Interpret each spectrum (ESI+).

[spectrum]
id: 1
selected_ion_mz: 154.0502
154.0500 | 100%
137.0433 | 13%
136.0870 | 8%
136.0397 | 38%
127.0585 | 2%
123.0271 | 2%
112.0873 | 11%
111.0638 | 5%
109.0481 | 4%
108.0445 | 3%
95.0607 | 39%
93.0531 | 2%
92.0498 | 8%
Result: C7H8NO3+; most likely C7H7NO3 as [M+H]+. No structure assigned. The spectrum may be mixed. RT = 2.9 min Collision energy 40.

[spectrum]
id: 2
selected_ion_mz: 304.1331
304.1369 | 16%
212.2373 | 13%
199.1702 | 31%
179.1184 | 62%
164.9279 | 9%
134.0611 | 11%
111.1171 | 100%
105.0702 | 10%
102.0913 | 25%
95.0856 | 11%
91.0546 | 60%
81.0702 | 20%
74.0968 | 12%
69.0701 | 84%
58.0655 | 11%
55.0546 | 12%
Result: Ranked ion formulas (unconfirmed): C12H22N3O4S+ 0.81. Top candidate: [M+H]+ of C12H21N3O4S. Assuming C12H22N3O4S+: peaks explained: 179.1184 C10H15N2O+, 134.0611 C8H8NO+, 111.1171 C8H15+, 105.0702 C8H9+, 102.0913 C5H12NO+, 95.0856 C7H11+, 91.0546 C7H7+, 81.0702 C6H9+, 74.0968 C4H12N+, 69.0701 C5H9+, 58.0655 C3H8N+, 55.0546 C4H7+. RT = 2.9 min Collision energy 40.

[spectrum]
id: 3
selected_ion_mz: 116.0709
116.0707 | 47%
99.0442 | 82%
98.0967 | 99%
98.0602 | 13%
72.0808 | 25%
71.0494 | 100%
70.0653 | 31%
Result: C5H10NO2+; most likely C5H9NO2 as [M+H]+. No structure assigned. Confidence 0.88. RT = 2.9 min Collision energy 40.
Annotated peaks: 70.0653 C4H8N+; 71.0494 C4H7O+; 72.0808 C4H10N+; 98.0602 C5H8NO+; 99.0442 C5H7O2+; 116.0707 precursor

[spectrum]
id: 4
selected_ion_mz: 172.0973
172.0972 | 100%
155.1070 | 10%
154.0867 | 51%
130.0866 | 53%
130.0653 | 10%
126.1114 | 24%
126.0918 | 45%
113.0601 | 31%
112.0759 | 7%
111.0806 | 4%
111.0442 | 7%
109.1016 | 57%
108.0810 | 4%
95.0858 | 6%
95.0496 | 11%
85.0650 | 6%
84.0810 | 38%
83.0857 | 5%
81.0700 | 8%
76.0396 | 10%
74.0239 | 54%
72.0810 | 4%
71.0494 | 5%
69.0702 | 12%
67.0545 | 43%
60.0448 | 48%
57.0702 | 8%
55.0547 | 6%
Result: C8H14NO3+; most likely C8H13NO3 as [M+H]+. No structure assigned. Confidence 0.84. RT = 2.8 min Collision energy 40.
Annotated peaks: 55.0547 C4H7+; 57.0702 C4H9+; 60.0448 C2H6NO+; 67.0545 C5H7+; 69.0702 C5H9+; 71.0494 C4H7O+; 72.0810 C4H10N+; 74.0239 C2H4NO2+; 76.0396 C2H6NO2+; 81.0700 C6H9+; 83.0857 C6H11+; 84.0810 C5H10N+; 85.0650 C5H9O+; 95.0496 C6H7O+; 95.0858 C7H11+; 108.0810 C7H10N+; 111.0442 C6H7O2+; 111.0806 C7H11O+; 112.0759 C6H10NO+; 113.0601 C6H9O2+; 126.0918 C7H12NO+; 130.0866 C6H12NO2+; 154.0867 C8H12NO2+; 172.0972 precursor

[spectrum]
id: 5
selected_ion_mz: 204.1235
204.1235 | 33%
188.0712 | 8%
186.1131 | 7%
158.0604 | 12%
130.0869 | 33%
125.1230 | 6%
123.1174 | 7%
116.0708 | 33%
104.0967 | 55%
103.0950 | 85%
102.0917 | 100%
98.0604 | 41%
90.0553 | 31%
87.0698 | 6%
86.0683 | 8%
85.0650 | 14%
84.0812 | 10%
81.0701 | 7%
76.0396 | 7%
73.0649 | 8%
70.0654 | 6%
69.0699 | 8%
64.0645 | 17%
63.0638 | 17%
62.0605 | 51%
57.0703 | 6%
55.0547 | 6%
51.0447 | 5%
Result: Ion formula probably C9H18NO4+. Likely class: Carboxylic acids and derivatives. Confidence 0.73. The spectrum may be mixed. RT = 2.8 min Collision energy 40.
Annotated peaks: 55.0547 C4H7+; 57.0703 C4H9+; 62.0605 C2H8NO+; 69.0699 C5H9+; 70.0654 C4H8N+; 73.0649 C4H9O+; 76.0396 C2H6NO2+; 81.0701 C6H9+; 84.0812 C5H10N+; 85.0650 C5H9O+; 90.0553 C3H8NO2+; 98.0604 C5H8NO+; 102.0917 C5H12NO+; 116.0708 C5H10NO2+; 130.0869 C6H12NO2+; 186.1131 C9H16NO3+; 204.1235 precursor

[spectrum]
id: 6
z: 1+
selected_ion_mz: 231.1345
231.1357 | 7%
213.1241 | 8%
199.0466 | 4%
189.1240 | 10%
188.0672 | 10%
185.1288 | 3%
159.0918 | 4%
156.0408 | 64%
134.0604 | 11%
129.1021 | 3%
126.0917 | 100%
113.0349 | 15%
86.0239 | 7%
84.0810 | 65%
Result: [M+H]+ of C10H18N2O4, probably N,N'-Diacetyl-lysine, CC(=O)NCCCCC(NC(C)=O)C(=O)O. Confidence 0.73. The spectrum may be mixed. RT = 2.8 min Collision energy 40.
Annotated peaks: 84.0810 C5H10N+; 86.0239 C3H4NO2+; 113.0349 C4H5N2O2+; 126.0917 C7H12NO+; 134.0604 C8H8NO+; 189.1240 C8H17N2O3+; 213.1241 C10H17N2O3+; 231.1357 precursor
Structure candidates for C10H18N2O4 [M+H]+, most likely first: N,N'-Diacetyl-lysine, CC(=O)NCCCCC(NC(C)=O)C(=O)O, p=0.73; none of these, p=0.27

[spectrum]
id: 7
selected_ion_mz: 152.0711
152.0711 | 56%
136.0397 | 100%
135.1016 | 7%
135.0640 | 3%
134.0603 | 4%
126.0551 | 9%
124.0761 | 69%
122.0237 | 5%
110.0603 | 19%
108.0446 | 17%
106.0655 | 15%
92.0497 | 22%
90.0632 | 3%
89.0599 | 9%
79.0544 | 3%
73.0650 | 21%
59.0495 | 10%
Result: C8H10NO2+; most likely C8H9NO2 as [M+H]+. No structure assigned. Confidence 0.74. The spectrum may be mixed. RT = 2.8 min Collision energy 40.
Annotated peaks: 59.0495 C3H7O+; 92.0497 C6H6N+; 106.0655 C7H8N+; 108.0446 C6H6NO+; 110.0603 C6H8NO+; 122.0237 C6H4NO2+; 124.0761 C7H10NO+; 126.0551 C6H8NO2+; 136.0397 C7H6NO2+; 152.0711 precursor

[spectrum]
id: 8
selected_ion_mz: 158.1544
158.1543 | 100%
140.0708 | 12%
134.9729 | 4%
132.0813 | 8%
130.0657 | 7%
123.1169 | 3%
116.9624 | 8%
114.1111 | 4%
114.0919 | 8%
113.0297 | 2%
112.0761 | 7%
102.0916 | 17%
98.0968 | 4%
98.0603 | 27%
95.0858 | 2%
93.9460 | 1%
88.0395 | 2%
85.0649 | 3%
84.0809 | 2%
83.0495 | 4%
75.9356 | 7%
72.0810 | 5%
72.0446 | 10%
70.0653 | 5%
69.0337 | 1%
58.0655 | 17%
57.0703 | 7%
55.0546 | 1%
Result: Ion formula probably C9H20NO+. RT = 2.8 min Collision energy 40.

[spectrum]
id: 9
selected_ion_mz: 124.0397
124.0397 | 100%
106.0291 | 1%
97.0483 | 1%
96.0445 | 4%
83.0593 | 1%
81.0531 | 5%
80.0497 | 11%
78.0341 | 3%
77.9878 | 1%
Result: [M+H]+ of C6H5NO2, probably nicotinic acid, O=C(O)c1cccnc1. Confidence 0.86. The spectrum may be mixed. RT = 2.8 min Collision energy 40.
Annotated peaks: 78.0341 C5H4N+; 80.0497 C5H6N+; 96.0445 C5H6NO+; 106.0291 C6H4NO+; 124.0397 precursor
Structure candidates for C6H5NO2 [M+H]+, most likely first: nicotinic acid, O=C(O)c1cccnc1, p=0.86; none of these, p=0.14

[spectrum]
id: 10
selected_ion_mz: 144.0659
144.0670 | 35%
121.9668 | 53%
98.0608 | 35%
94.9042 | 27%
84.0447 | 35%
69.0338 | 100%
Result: C6H10NO3+; most likely C6H9NO3 as [M+H]+. No structure assigned. Confidence 0.73. RT = 2.8 min Collision energy 40.
Annotated peaks: 69.0338 C4H5O+; 84.0447 C4H6NO+; 98.0608 C5H8NO+; 144.0670 precursor
Structure candidates for C6H9NO3 [M+H]+, most likely first: 2-Butenoylglycine, CC=CC(=O)NCC(=O)O, p=0.28; 6-methyl-4-nitrosooxan-2-one, CC1CC(N=O)CC(=O)O1, p=0.04; Vinylacetylglycine, C=CCC(=O)NCC(=O)O, p=0.04; none of these, p=0.64

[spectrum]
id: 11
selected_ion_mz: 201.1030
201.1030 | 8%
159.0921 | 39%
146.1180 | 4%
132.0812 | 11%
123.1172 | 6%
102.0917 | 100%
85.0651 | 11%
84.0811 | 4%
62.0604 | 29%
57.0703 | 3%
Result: Composition C12H13N2O+; not identified further. RT = 2.8 min Collision energy 40.

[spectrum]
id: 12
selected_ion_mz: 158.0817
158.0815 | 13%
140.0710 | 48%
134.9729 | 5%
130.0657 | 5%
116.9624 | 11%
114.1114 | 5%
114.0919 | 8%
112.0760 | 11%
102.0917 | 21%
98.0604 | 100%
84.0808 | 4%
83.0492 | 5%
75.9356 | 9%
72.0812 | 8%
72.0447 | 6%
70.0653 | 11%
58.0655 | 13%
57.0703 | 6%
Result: Ion formula probably C7H12NO3+. The call may need more than this one scan. Confidence 0.62. The spectrum may be mixed. RT = 2.9 min Collision energy 40.
Annotated peaks: 57.0703 C4H9+; 58.0655 C3H8N+; 70.0653 C4H8N+; 72.0447 C3H6NO+; 72.0812 C4H10N+; 83.0492 C5H7O+; 98.0604 C5H8NO+; 102.0917 C5H12NO+; 112.0760 C6H10NO+; 114.0919 C6H12NO+; 140.0710 C7H10NO2+; 158.0815 precursor

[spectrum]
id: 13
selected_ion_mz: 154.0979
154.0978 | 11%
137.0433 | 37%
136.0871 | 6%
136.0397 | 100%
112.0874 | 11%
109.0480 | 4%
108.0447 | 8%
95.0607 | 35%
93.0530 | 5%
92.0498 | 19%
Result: Composition C7H12N3O+; not identified further. The spectrum may be mixed. RT = 2.8 min Collision energy 40.

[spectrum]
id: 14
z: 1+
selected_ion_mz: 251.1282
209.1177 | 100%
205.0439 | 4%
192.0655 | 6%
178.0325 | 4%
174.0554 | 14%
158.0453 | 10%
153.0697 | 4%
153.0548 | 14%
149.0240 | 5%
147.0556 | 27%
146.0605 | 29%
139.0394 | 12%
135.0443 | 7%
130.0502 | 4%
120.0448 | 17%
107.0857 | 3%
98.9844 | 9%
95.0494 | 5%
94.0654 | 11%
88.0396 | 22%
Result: Ion formula probably C14H19O4+. Confidence 0.82. The spectrum may be mixed. RT = 2.8 min Collision energy 40.
Annotated peaks: 95.0494 C6H7O+; 135.0443 C8H7O2+; 139.0394 C7H7O3+; 149.0240 C8H5O3+; 153.0548 C8H9O3+; 209.1177 C12H17O3+
Structure candidates, most likely first: CCCCCc1oc(CCC(=O)O)c(C(=O)O)c1C as [M+H-H2O]+, p=0.21; (7-methoxy-2,2-dimethyl-3,4-dihydrochromen-6-yl) acetate, COc1cc2c(cc1OC(C)=O)CCC(C)(C)O2 as [M+H]+, p=0.17; none of these, p=0.62

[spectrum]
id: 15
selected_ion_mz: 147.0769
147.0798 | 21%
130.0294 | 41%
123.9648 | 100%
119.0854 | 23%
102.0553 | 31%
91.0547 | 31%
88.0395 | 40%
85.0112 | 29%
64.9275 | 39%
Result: Composition C5H11N2O3+; not identified further. A better scan would help confirm this. RT = 2.8 min Collision energy 40.

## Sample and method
MS platform: Thermo Q Exactive HF-X Orbitrap
Preparation in this study: Serum extracted with 10 volumes ice-cold 80% methanol with 13C6-hippuric acid internal standard; HILIC (SeQuant ZIC-pHILIC) LC-MS on Q Exactive HF-X, full MS with polarity switching; pooled QC with data-dependent MS/MS.
Run type: pooled QC
Method: positive ion data-dependent MS/MS
Sample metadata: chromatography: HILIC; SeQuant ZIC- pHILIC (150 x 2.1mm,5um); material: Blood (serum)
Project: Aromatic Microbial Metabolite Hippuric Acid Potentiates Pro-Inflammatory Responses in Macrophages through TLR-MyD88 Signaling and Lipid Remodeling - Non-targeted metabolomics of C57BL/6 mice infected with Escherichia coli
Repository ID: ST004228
